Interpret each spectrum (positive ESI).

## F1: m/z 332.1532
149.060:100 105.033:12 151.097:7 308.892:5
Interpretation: Formula candidates: C15H26NO5S+ 0.16. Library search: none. Retention 8.0 min.

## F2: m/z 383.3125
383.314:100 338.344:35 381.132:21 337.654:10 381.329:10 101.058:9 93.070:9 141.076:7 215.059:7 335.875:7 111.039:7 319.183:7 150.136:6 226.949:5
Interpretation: Small ions: 141.076 C5H9N4O+, 93.070 C7H9+. No formula scored well. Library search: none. Retention 7.5 min.

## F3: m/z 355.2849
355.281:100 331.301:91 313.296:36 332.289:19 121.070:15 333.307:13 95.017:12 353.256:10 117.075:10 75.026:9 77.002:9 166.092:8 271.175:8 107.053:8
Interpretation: No formula scored well. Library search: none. Retention 7.9 min.

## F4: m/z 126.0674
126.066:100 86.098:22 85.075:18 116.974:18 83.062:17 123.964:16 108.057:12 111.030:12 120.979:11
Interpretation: Tentative composition C5H8N3O+. This scan alone may not settle the call. Retention 7.3 min.

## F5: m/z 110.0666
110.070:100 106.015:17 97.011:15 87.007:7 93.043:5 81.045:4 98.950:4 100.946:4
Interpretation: No formula scored well. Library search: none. Retention 9.4 min.

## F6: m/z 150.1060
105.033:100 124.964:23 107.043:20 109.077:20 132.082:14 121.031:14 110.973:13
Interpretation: No formula scored well. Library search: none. Retention 7.4 min.

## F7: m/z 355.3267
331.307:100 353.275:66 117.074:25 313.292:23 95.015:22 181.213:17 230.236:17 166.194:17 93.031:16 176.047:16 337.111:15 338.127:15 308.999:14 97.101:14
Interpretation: Small ions: 97.101 C7H13+. No formula scored well. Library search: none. Retention 7.3 min.

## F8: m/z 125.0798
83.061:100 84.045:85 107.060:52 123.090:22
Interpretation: C5H9N4+; most likely C5H8N4 as [M+H]+. No structure assigned. Retention 9.0 min.

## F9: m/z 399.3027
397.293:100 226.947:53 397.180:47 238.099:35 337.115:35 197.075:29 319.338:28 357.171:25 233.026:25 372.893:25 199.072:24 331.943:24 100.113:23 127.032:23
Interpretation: Precursor loses HPO3 to 319.338. Small ions: 100.113 C6H14N+. No formula scored well. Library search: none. Retention 10.3 min.

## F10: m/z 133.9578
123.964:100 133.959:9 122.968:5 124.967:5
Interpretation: Reads as inorganic or metal-containing ion. Confidence 0.80. Retention 9.7 min.

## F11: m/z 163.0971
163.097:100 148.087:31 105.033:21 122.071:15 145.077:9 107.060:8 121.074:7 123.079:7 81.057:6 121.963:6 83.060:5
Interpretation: Tentative composition C8H11N4+. Confidence 0.57. Retention 9.0 min.
Peak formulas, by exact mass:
  163.097 precursor
  122.071 C6H8N3+ (C2H3N lost)
  107.060 C6H7N2+ (C2H4N2 lost)
  83.060 C4H7N2+ (C4H4N2 lost)

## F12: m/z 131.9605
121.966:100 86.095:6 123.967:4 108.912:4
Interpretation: Reads as inorganic or metal-containing ion. Confidence 0.80. Retention 7.2 min.

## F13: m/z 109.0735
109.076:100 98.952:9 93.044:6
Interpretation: Tentative composition C6H9N2+. Retention 8.9 min.

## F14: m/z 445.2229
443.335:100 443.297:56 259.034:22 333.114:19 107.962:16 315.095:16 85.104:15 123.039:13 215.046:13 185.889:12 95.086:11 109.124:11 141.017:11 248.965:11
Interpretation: Small ions: 95.086 C7H11+. No formula scored well. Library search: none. Retention 8.9 min.

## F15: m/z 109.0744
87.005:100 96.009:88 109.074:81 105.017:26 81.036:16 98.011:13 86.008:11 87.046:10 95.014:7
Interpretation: No formula scored well. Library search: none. Retention 7.4 min.

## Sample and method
MS platform: impact
Run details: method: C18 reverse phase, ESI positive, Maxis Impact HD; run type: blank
Title: Malawi Legume Study
Accession: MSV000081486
